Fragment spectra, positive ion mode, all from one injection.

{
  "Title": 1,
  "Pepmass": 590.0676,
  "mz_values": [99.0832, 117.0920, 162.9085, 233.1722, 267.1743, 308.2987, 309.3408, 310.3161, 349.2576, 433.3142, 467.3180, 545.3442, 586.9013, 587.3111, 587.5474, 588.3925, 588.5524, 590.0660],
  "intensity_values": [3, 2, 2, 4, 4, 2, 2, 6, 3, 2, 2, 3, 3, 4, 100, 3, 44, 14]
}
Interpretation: Reads as inorganic or metal-containing ion. This scan alone may not settle the call. RT 9.1 min.

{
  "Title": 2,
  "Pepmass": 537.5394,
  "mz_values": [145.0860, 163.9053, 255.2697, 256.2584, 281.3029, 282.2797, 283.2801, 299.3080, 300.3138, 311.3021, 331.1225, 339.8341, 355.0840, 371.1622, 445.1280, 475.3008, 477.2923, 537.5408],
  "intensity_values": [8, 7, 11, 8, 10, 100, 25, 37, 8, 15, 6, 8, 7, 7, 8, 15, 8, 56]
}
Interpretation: Low-mass fragments fit 145.0860 C7H13O3+. RT 9.2 min.

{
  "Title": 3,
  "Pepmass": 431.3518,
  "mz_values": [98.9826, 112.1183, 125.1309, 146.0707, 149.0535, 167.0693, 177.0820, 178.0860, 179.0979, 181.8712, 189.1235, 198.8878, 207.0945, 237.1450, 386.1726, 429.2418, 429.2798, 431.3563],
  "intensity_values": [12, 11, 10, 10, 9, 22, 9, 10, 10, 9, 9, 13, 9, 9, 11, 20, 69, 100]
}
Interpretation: Low-mass fragments fit 146.0707 C8H8N3+. RT 9.2 min.

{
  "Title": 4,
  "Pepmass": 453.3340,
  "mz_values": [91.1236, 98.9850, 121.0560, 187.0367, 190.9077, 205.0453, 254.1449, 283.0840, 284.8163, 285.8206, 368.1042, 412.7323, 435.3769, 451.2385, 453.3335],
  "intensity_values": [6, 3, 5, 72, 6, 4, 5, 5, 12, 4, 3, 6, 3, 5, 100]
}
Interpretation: The ion is C30H45O3+. This scan alone may not settle the call. RT 9.2 min.

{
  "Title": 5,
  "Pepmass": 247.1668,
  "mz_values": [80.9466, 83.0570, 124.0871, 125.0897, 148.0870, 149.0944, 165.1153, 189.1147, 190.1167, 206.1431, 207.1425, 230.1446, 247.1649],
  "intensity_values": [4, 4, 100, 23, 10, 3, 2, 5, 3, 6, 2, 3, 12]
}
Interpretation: The ion is C12H19N6+. This scan alone may not settle the call. RT 9.3 min.
Annotated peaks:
- 124.0871: C6H10N3+
- 148.0870: C8H10N3+
- 247.1649: C12H19N6+ precursor

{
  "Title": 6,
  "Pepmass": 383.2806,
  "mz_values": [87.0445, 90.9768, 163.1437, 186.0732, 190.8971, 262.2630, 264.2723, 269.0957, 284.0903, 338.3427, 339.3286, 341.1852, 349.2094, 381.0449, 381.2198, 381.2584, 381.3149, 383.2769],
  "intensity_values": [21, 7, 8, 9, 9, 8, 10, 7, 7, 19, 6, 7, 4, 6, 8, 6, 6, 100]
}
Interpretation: Best ion formula, uncertain: C22H39O5+. This scan alone may not settle the call. RT 9.4 min.

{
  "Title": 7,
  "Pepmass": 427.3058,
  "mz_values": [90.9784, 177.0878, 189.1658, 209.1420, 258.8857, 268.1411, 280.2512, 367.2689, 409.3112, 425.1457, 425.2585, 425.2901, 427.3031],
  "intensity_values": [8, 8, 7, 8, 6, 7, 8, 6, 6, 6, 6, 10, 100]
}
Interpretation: Best ion formula, uncertain: C22H44NaO6+. This scan alone may not settle the call. RT 9.5 min.

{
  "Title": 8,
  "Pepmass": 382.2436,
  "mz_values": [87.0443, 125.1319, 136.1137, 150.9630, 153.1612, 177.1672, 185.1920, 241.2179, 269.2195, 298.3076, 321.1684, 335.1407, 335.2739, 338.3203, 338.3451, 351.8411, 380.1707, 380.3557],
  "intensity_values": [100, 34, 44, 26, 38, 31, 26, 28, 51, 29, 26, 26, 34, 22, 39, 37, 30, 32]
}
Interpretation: Low-mass fragments fit 125.1319 C9H17+, 87.0443 C4H7O2+. RT 9.5 min.

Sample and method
Mass spectrometer: maXis
Study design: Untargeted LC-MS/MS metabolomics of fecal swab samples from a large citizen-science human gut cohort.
Sample: run type: blank
Project: AmericanGut3K dataset
Tags: Fecal
